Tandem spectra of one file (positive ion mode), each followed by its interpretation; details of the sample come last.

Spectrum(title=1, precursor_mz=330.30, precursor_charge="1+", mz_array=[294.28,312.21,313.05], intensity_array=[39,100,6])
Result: Ion formula probably C19H40NO3+. This spectrum alone may not be enough to confirm it. RT = 66.8 min Energy setting: 35.

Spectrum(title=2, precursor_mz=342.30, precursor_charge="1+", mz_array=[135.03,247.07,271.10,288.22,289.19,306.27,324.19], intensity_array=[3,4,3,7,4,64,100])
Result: Ion formula probably C20H40NO3+. This spectrum alone may not be enough to confirm it. RT = 66.8 min Energy setting: 35.

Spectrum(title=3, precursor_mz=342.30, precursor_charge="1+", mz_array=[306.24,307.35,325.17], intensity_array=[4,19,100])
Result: Ion formula probably C20H40NO3+. This spectrum alone may not be enough to confirm it. RT = 66.8 min Energy setting: 35.

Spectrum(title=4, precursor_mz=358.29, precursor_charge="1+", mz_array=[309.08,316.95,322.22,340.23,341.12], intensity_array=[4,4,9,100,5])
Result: Ion formula probably C20H40NO4+. This spectrum alone may not be enough to confirm it. RT = 66.8 min Energy setting: 35.

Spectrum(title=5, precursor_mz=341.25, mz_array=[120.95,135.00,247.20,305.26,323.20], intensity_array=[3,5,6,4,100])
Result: Ion formula probably C23H33O2+. This spectrum alone may not be enough to confirm it. RT = 66.9 min Energy setting: 35.

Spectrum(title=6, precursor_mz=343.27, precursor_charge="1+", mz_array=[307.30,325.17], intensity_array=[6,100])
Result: Ion formula probably C20H39O2S+. This spectrum alone may not be enough to confirm it. RT = 67.3 min Energy setting: 35.

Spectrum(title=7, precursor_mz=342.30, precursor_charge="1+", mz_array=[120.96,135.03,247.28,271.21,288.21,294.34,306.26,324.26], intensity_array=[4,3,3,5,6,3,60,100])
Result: Ion formula probably C20H40NO3+. This spectrum alone may not be enough to confirm it. RT = 67.3 min Energy setting: 35.

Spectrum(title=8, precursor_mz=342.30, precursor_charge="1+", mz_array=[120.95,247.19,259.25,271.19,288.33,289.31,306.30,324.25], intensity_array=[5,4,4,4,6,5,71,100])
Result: Ion formula probably C20H40NO3+. This spectrum alone may not be enough to confirm it. RT = 67.4 min Energy setting: 35.

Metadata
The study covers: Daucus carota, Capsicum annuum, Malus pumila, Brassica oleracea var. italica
Mass spectrometer: LTQ-FT (Thermo Fisher Scientific)
Sample: organism: Allium cepa; tissue: peeled bulb; isolate: KDRI2022_SE62_KP012
Dataset: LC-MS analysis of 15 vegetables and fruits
